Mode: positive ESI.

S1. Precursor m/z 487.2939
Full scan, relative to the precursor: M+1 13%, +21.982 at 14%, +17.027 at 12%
>30% | 133.1021 [C10H13+]	134.1043
10-30% | 135.1069
<10% | 91.0523	92.0581	105.0715	375.2181
-> Likely formula C29H43O4P ([M+H]+, ion C29H44O4P+). This scan alone may not settle the call. RT 30 s.
Chance of each structure for C29H43O4P [M+H]+: 0.43 CC(C)(C)c1cc2c(c(C(C)(C)C)c1)OP(=O)(O)Oc1c(cc(C(C)(C)C)cc1C(C)(C)C)C2 | 0.03 CC(C)(C)c1ccc2c(C(C)(C)C)c1Cc1c(C(C)(C)C)ccc(c1C(C)(C)C)OP(=O)(O)O2 | 0.03 COP1(=O)Oc2c(cc(C(C)(C)C)cc2C(C)(C)C)-c2cc(C(C)(C)C)cc(C(C)(C)C)c2O1 | 0.03 CC(C)(C)c1cc2c(c(C(C)(C)C)c1)Cc1c(cc(C(C)(C)C)cc1C(C)(C)C)OP(=O)(O)O2 | 0.48 something else

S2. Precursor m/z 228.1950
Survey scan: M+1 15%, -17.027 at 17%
>30% | 55.0538 [C4H7+]	67.0535 [C5H7+]	81.0695 [C6H9+]	95.0838
10-30% | 69.0707 [C5H9+]	79.0528 [C6H7+]	83.0835	93.0680	109.1022 [C8H13+]
<10% | 41.0372 [C3H5+]	43.0544 [C3H7+]	57.0675	65.0402	71.0490	77.0368	85.0652	91.0523	97.0644	97.1018 [C7H13+]	105.0700 [C8H9+]	107.0861	119.0859 [C9H11+]	121.1001	123.1141	133.1054	147.1163
-> The ion is C13H26NO2+. RT 31 s.

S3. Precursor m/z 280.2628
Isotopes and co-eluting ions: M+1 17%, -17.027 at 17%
>30% | 55.0538 [C4H7+]	57.0707 [C4H9+]	67.0535 [C5H7+]	69.0683 [C5H9+]	81.0683 [C6H9+]	83.0874	93.0680	95.0838	109.0993
10-30% | 43.0535 [C3H7+]	79.0553 [C6H7+]	91.0510	97.0630	97.1018 [C7H13+]	100.0750 [C5H10NO+]	105.0686 [C8H9+]	107.0861 [C8H11+]	111.0779	114.0897 [C6H12NO+]	119.0874	121.0986	123.1172 [C9H15+]	133.1021 [C10H13+]	135.1118	147.1146	150.0246	161.1336	245.2197
<10% | 71.0869 [C5H11+]	84.0804 [C5H10N+]	86.0569	149.0211	149.1327 [C11H17+]	163.1483 [C12H19+]	175.1464	263.2332
-> Tentatively the lipid FA 18:2 amide (C18H33NO, [M+H]+). RT 31 s.

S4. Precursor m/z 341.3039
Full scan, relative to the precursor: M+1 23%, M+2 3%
>30% | 57.0696 [C4H9+]	71.0857 [C5H11+]	85.1015 [C6H13+]	95.0838
10-30% | 43.0535 [C3H7+]	55.0548 [C4H7+]	57.0336 [C3H5O+]	67.0535 [C5H7+]	69.0660	81.0695 [C6H9+]	83.0835	97.1032	109.1008 [C8H13+]	341.3022 [precursor]
<10% | 41.0381 [C3H5+]	75.0444	89.0601	97.0672	99.1158 [C7H15+]	103.0717	107.0832	111.1164 [C8H15+]	117.0855	121.1017	123.1156 [C9H15+]	125.0959	135.1151	137.1300	149.1309	285.2761 [C18H37O2+ (loss of C3H4O)]
-> Tentatively the lipid MG 18:0 (C21H42O4, [M+H-H2O]+). RT 31 s.

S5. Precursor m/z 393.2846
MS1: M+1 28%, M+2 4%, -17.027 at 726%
>30% | 376.2586 [C21H34N3O3+ (loss of NH3)]
-> Tentatively CC(C)(C)C(=O)Nc1cc(NC(=O)C(C)(C)C)cc(NC(=O)C(C)(C)C)c1 (C21H33N3O3, [M+NH4]+). RT 31 s.
Chance of each structure for C21H33N3O3 [M+NH4]+: 0.60 CC(C)(C)C(=O)Nc1cc(NC(=O)C(C)(C)C)cc(NC(=O)C(C)(C)C)c1 | 0.40 something else

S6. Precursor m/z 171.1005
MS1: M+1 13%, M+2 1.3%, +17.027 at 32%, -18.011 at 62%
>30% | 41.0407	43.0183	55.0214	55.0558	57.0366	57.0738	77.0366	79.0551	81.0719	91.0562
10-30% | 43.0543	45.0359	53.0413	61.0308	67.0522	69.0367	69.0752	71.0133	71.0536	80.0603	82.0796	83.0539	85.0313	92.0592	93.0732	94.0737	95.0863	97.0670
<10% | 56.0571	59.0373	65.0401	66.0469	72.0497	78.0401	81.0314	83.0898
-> The ion is C9H15O3+. Another ion of the same compound would help confirm this. Some main peaks are unassigned, so the spectrum may be mixed. RT 31 s.

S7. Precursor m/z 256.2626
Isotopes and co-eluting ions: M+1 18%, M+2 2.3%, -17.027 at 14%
>30% | 57.0695 [C4H9+]	88.0747 [C4H10NO+]	102.0909 [C5H12NO+]	256.2644 [precursor]
10-30% | 41.0380 [C3H5+]	43.0543 [C3H7+]	69.0705 [C5H9+]	71.0856 [C5H11+]	74.0626	81.0706 [C6H9+]	116.1036
<10% | 44.0120 [CH2NO+]	55.0537 [C4H7+]	57.0345 [C3H5O+]	67.0568	70.0632	71.0500 [C4H7O+]	72.0819	79.0551	83.0526	83.0834	85.0650 [C5H9O+]	85.0987	86.0581	86.0933	91.0562	93.0705	95.0850 [C7H11+]	97.0587	97.0988	100.0748 [C5H10NO+]	109.1006 [C8H13+]	111.1177	130.1196	144.1366 [C8H18NO+]	172.1703 [C10H22NO+ (loss of C6H12)]
-> Tentatively Palmitamide, CCCCCCCCCCCCCCCC(N)=O or a related isomer (C16H33NO, [M+H]+). RT 31 s.
Chance of each structure for C16H33NO [M+H]+: 0.23 Palmitamide, CCCCCCCCCCCCCCCC(N)=O | 0.77 something else

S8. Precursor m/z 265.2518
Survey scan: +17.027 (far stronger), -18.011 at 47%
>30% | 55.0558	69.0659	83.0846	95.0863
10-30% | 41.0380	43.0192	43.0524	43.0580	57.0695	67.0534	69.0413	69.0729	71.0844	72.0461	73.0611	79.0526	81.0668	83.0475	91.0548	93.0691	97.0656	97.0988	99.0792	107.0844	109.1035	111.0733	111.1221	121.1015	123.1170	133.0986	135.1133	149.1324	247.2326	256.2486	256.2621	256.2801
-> The ion is C18H33O+. This scan alone may not settle the call. RT 32 s.

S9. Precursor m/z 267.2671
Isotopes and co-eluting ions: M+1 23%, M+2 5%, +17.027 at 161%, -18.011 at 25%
>30% | 55.0537 [C4H7+]	67.0522	69.0694 [C5H9+]	81.0694 [C6H9+]	95.0863 [C7H11+]	109.1006 [C8H13+]
10-30% | 57.0684 [C4H9+]	71.0844 [C5H11+]	79.0526 [C6H7+]	83.0821	97.1016 [C7H13+]
<10% | 41.0407	43.0534 [C3H7+]	53.0403	65.0389	71.0441	77.0391	85.0650 [C5H9O+]	85.0974	93.0664	98.9813	99.0834	107.0495	111.1147	123.1123	137.1298
-> Tentatively the lipid FOH 18:2 (C18H34O, [M+H]+). RT 32 s.

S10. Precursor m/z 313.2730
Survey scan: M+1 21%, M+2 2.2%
>30% | 43.0543 [C3H7+]	57.0684 [C4H9+]	71.0856 [C5H11+]	85.1000 [C6H13+]
10-30% | 41.0371 [C3H5+]	57.0334 [C3H5O+]	67.0534 [C5H7+]	69.0694 [C5H9+]	81.0706 [C6H9+]	83.0859 [C6H11+]	89.0586	95.0822	97.1002 [C7H13+]	109.1006 [C8H13+]	313.2704 [precursor]
<10% | 55.0547 [C4H7+]	93.0691	103.0758	107.0859	111.1147	123.1201	257.2371	257.2596
-> Probably MG 16:0, C19H38O4, as [M+H-H2O]+. RT 32 s.

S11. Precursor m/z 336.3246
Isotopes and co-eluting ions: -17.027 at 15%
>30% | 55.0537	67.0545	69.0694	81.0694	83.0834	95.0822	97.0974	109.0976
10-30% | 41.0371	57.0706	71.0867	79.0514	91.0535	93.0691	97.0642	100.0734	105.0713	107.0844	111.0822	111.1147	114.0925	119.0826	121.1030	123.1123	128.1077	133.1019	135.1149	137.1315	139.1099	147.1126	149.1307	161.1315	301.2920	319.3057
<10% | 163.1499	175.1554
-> The ion is C22H42NO+. This scan alone may not settle the call. RT 32 s.

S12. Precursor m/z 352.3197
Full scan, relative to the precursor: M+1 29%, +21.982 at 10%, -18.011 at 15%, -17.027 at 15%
>30% | 57.0706 [C4H9+]	67.0522	81.0188	81.0656	83.0846 [C6H11+]	95.0850 [C7H11+]	109.1020 [C8H13+]
10-30% | 69.0682 [C5H9+]	71.0844 [C5H11+]	79.0514	93.0719	97.0974	107.0830	111.0822	121.0984	123.1154 [C9H15+]	135.1165 [C10H15+]	147.0820	148.0806	317.2850 [C22H37O+ (loss of H2O + NH3)]	335.2849
<10% | 55.0537 [C4H7+]	57.0355	85.0663 [C5H9O+]	91.0508	97.0642 [C6H9O+]	101.0599 [C5H9O2+]	119.0842 [C9H11+]	131.0863 [C10H11+]	137.1347	141.1293	142.1645	147.1160 [C11H15+]	153.1281 [C10H17O+]	173.1342	194.1077
-> Tentatively the lipid FA 22:3 (C22H38O2, [M+NH4]+). RT 32 s.

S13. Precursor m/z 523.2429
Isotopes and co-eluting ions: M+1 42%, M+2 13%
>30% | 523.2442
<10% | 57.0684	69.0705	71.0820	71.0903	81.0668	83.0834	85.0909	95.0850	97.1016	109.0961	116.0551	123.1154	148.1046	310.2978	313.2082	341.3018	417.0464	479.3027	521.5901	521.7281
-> The ion is C29H40KO6+. Another ion of the same compound would help confirm this. RT 32 s.

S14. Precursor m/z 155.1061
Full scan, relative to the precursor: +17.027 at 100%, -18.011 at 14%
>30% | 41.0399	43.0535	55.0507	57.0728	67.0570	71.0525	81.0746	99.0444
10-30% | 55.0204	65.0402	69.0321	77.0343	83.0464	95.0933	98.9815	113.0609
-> Tentative composition C9H15O2+. Some main peaks are unassigned, so the spectrum may be mixed. RT 32 s.

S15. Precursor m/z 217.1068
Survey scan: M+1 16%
>30% | 45.0332 [C2H5O+]	83.0476 [C5H7O+]	111.0468	155.0715 [C8H11O3+ (loss of C2H6O2)]
10-30% | 55.0527 [C4H7+]	101.0628	113.0623	173.0752
<10% | 41.0372	43.0166	43.0525	55.0194	59.0493	67.0501	67.0581	69.0321 [C4H5O+]	69.0683	73.0252	85.0690	87.0479	89.0242 [C3H5O3+]	89.0600 [C4H9O2+]	91.0536	99.0416	99.0500	113.0504	127.0746 [C7H11O2+ (loss of C3H6O3)]	137.0527	137.0609	144.0963
-> [M+H]+ of C10H16O5; probably Lactone G (AA-DEG), O=C1CCCCC(=O)OCCOCCO1 or a near isomer. RT 32 s.
Chance of each structure: 0.32 Lactone G (AA-DEG), O=C1CCCCC(=O)OCCOCCO1 as [M+H]+ | 0.04 bis(2-hydroxyethyl) hexanedioate, O=C(CCCCC(=O)OCCO)OCCO as [M+H-H2O]+ | 0.64 something else

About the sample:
Source: Homo sapiens
Instrument: ABI Sciex 6600 TripleTOF
Study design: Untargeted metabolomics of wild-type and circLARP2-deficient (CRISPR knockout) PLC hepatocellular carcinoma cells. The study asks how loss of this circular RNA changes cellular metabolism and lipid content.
Run details: genotype: circLARP2 knockout; material: Cultured cells; strain: PLC/PRF/5 (PLC) hepatocellular carcinoma cell line; chromatography: HILIC; ACQUITY UPLC BEH Amide (100 x 2.1mm,1.7um)
Data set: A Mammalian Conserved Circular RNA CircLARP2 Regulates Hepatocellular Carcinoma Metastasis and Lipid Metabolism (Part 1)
